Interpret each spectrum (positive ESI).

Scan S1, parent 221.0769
221.0769 12 <C7H13N2O6+ precursor>
203.0665 15 <C7H11N2O5+>
175.0717 12 <C6H11N2O4+>
130.0499 13 <C5H8NO3+>
106.0500 29 <C3H8NO3+>
104.1072 100
88.0396 4
74.0239 12 <C2H4NO2+>
70.0291 15 <C3H4NO+>
60.0448 21 <C2H6NO+>
Interpretation: Ion C7H13N2O6+, likely [M+H]+ of C7H12N2O6; structure open. This scan alone may not settle the call. Estimated probability 0.92. Elutes at 1.4 min.
Structure candidates for C7H12N2O6 [M+H]+, most likely first: 2-[(2-amino-2-carboxyethyl)amino]butanedioic acid, NC(CNC(CC(=O)O)C(=O)O)C(=O)O 0.44 | other 0.56

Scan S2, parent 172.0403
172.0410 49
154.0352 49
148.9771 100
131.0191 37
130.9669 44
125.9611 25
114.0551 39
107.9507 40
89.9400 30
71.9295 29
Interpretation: Ion formula C5H11NNaO2S+; adduct and structure open. This ion alone may not settle the call. Much of the strong signal is not assigned to this ion. Elutes at 2.2 min.

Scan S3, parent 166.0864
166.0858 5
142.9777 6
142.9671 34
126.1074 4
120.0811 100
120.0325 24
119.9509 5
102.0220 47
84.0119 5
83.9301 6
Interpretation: Best ion formula, uncertain: C9H12NO2+. This spectrum alone may not be enough to confirm it. Much of the strong signal is not assigned to this ion. Elutes at 7.2 min.

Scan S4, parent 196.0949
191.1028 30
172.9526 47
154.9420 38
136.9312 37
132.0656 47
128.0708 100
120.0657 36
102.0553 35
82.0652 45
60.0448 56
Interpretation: By mass alone: 132.0656 C5H10NO3+, 128.0708 C6H10NO2+, 120.0657 C4H10NO3+, 102.0553 C4H8NO2+, 82.0652 C5H8N+, 60.0448 C2H6NO+. No confident formula. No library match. Elutes at 1.3 min.

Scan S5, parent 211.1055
211.1056 100 <C8H16N2NaO3+ precursor>
166.0844 24 <C7H13NNaO2+>
151.0843 2 <C6H12N2NaO+>
150.0893 36 <C7H13NNaO+>
86.0467 2
80.9156 2
Interpretation: Ion C8H16N2NaO3+, likely [M+Na]+ of C8H16N2O3; structure open. Estimated probability 0.89. Elutes at 1.5 min.

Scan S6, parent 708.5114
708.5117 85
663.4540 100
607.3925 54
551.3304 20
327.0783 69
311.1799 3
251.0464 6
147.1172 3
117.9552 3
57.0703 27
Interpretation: Losses from the precursor: C2H7N to 663.4540. By mass alone: 57.0703 C4H9+. No confident formula. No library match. Elutes at 21.7 min.

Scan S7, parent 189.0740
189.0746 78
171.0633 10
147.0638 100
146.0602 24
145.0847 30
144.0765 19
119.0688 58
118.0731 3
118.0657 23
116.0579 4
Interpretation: Reads as siloxane background ion. Estimated probability 0.95. Elutes at 5.7 min.

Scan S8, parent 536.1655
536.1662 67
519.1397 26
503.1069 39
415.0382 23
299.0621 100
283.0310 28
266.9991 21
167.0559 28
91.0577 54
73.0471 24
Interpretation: Losses from the precursor: NH3 to 519.1397. No confident formula. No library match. Elutes at 19.7 min.

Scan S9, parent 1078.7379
1078.7390 100 <C56H100N7O13+ precursor>
1060.7324 6
965.6552 4 <C50H89N6O12+>
699.4655 21
624.4601 4
568.3723 3
455.2872 5
102.0550 3 <C4H8NO2+>
86.0966 26 <C5H12N+>
84.0446 7 <C4H6NO+>
Interpretation: [M+H]+ of C56H99N7O13; a weak lead is pumilacidin C, CCC(C)C1NC(=O)C(CC(C)C)NC(=O)C(CC(=O)O)NC(=O)C(CC(C)C)NC(=O)C(CC(C)C)NC(=O)C(CC(C)C)NC(=O)C(CCC(=O)O)NC(=O)CC(CCCCCCCCCCCC(C)C)OC1=O or something close to it. Estimated probability 0.51. Elutes at 18.8 min.
Structure candidates for C56H99N7O13 [M+H]+, most likely first: pumilacidin C, CCC(C)C1NC(=O)C(CC(C)C)NC(=O)C(CC(=O)O)NC(=O)C(CC(C)C)NC(=O)C(CC(C)C)NC(=O)C(CC(C)C)NC(=O)C(CCC(=O)O)NC(=O)CC(CCCCCCCCCCCC(C)C)OC1=O 0.36 | CCC(C)C1NC(=O)C(CC(C)C)NC(=O)C(CC(C)C)NC(=O)C(CCC(=O)O)NC(=O)CC(CCCCCCCCCCCC(C)C)OC(=O)C(C(C)CC)NC(=O)C(CC(C)C)NC(=O)C(CC(=O)O)NC1=O (in silico) 0.03 | other 0.61

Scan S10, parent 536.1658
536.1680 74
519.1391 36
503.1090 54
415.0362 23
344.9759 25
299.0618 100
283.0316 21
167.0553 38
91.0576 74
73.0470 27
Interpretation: Reads as siloxane background ion. Estimated probability 0.95. Elutes at 19.0 min.

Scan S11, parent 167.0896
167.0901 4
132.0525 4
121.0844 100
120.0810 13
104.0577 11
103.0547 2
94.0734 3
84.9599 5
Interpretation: Losses from the precursor: CH2O2 to 121.0844. No confident formula. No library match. Elutes at 4.9 min.

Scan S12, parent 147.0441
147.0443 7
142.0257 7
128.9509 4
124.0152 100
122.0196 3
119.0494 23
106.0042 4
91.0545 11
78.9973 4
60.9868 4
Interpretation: Ion formula C9H7O2+; adduct and structure open. Much of the strong signal is not assigned to this ion. Elutes at 3.0 min.

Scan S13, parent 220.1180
220.1184 87 <C9H18NO5+ precursor>
202.1075 44 <C9H16NO4+>
184.0981 14 <C9H14NO3+>
98.0237 8 <C4H4NO2+>
90.0552 100 <C3H8NO2+>
72.0446 7 <C3H6NO+>
Interpretation: [M+H]+ of C9H17NO5, probably pantothenic acid, CC(C)(CO)C(O)C(=O)NCCC(=O)O. Estimated probability 0.90. Elutes at 5.2 min.
Structure candidates for C9H17NO5 [M+H]+, most likely first: pantothenic acid, CC(C)(CO)C(O)C(=O)NCCC(=O)O 0.90 | other 0.10

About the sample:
Organism or sample type: Camellia sinensis
Instrument: Thermo Q-Exactive Focus
Material: dark tea leaves
Study: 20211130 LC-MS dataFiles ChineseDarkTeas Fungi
